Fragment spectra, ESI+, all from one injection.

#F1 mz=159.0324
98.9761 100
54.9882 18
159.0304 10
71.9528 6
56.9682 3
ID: Likely inorganic or metal-containing ion. (p = 0.80). RT = 0.2 min

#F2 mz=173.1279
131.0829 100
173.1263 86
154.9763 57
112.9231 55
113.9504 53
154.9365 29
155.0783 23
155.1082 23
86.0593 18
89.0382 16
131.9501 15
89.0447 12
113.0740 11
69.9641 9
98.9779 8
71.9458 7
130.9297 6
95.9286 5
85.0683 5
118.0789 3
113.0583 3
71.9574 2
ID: Small ions: 86.0593 C4H8NO+. No formula scored well. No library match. RT = 0.2 min

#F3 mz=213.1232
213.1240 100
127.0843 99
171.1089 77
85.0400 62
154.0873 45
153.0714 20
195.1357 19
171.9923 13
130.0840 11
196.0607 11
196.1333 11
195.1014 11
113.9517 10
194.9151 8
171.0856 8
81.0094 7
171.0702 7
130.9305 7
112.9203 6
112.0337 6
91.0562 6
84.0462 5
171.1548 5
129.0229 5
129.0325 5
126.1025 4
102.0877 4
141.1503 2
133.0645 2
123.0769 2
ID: Best ion formula, uncertain: C10H17N2O3+. RT = 0.2 min

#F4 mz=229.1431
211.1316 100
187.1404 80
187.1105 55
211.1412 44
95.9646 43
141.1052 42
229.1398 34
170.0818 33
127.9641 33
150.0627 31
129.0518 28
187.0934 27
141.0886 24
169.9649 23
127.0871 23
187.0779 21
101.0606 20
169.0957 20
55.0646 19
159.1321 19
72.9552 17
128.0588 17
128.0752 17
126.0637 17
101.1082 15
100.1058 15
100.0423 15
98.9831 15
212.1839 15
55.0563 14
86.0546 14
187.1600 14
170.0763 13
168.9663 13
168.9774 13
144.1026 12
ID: Mass differences fit H2O to 211.1316. Small ions: 170.0818 C8H12NO3+, 101.1082 C5H13N2+, 101.0606 C5H9O2+. No formula scored well. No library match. RT = 0.2 min

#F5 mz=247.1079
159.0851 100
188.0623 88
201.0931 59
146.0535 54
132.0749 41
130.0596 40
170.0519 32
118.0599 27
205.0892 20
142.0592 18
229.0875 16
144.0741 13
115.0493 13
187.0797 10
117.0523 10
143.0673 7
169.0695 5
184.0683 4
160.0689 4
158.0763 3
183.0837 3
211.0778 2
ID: Composition C13H15N2O3+; not identified further. Some main peaks are unassigned, so the spectrum may be mixed. RT = 0.3 min

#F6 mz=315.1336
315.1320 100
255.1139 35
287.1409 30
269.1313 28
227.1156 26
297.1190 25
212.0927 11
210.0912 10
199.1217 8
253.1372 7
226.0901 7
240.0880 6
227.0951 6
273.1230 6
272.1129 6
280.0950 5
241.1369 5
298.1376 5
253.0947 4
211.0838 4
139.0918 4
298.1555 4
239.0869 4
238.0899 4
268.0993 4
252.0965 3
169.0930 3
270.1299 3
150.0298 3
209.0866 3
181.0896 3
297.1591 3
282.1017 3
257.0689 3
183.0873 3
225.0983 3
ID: Tentatively C=CC1=C(C)C(=O)NC1=Cc1[nH]c(C=O)c(CCC(=O)O)c1C or a related isomer (C17H18N2O4, [M+H]+). RT = 0.3 min

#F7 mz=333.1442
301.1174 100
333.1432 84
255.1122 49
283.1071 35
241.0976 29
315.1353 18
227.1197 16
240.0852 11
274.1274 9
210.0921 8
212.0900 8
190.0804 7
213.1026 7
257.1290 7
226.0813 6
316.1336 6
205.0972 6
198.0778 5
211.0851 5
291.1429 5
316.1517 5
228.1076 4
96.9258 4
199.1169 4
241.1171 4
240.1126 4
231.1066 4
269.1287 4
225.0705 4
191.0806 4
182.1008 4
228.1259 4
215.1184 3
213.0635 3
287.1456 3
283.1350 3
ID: Likely formula C17H20N2O5 ([M+H]+, ion C17H21N2O5+). (p = 0.79). RT = 0.3 min.
Assigned peaks: 333.1432 C17H21N2O5+ precursor; 315.1353 C17H19N2O4+; 301.1174 C16H17N2O4+; 283.1071 C16H15N2O3+; 257.1290 C15H17N2O2+; 255.1122 C15H15N2O2+; 241.1171 C11H17N2O4+; 241.0976 C14H13N2O2+; 240.0852 C11H14NO5+; 213.1026 C13H13N2O+; 211.0851 C13H11N2O+; 210.0921 C14H12NO+; 205.0972 C11H13N2O2+

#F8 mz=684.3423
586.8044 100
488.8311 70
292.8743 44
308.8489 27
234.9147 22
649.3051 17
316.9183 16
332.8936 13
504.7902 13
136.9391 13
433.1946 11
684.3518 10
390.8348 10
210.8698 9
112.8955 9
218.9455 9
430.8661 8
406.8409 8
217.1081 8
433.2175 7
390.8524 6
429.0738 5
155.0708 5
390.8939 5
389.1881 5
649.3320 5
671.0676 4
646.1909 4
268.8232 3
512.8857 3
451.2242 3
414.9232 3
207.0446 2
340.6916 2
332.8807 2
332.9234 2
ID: Composition C30H54NO16+; not identified further. A better scan would help confirm this. Some main peaks are unassigned, so the spectrum may be mixed. RT = 0.4 min

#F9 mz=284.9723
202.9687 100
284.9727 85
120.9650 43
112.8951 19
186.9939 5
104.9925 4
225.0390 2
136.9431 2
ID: Likely inorganic or metal-containing ion. (p = 0.80). RT = 0.4 min

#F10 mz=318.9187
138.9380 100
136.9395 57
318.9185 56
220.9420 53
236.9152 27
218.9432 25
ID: Likely inorganic or metal-containing ion. (p = 0.80). RT = 0.4 min

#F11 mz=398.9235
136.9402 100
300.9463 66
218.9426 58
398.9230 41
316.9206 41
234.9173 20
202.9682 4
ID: Likely inorganic or metal-containing ion. (p = 0.80). RT = 0.4 min

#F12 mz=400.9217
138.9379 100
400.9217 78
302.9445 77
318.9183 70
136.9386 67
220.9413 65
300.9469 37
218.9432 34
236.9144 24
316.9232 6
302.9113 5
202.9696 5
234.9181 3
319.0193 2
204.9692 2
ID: Likely inorganic or metal-containing ion. (p = 0.80). RT = 0.4 min

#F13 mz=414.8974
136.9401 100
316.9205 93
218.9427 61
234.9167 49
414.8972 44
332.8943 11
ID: Likely inorganic or metal-containing ion. (p = 0.80). RT = 0.4 min

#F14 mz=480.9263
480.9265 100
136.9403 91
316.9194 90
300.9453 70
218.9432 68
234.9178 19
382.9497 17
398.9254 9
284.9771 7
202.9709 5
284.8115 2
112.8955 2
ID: Likely inorganic or metal-containing ion. (p = 0.80). RT = 0.4 min

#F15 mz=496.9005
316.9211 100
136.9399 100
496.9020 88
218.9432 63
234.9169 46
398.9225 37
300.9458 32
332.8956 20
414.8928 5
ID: Likely inorganic or metal-containing ion. (p = 0.80). RT = 0.4 min

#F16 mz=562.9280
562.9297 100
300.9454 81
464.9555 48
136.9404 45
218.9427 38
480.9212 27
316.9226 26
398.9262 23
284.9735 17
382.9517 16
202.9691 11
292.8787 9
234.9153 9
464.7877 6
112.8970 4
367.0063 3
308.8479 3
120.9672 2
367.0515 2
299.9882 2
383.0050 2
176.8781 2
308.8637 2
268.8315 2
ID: Likely inorganic or metal-containing ion. (p = 0.80). RT = 0.4 min

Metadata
Source: Homo sapiens
Run details: material: plasma
Title: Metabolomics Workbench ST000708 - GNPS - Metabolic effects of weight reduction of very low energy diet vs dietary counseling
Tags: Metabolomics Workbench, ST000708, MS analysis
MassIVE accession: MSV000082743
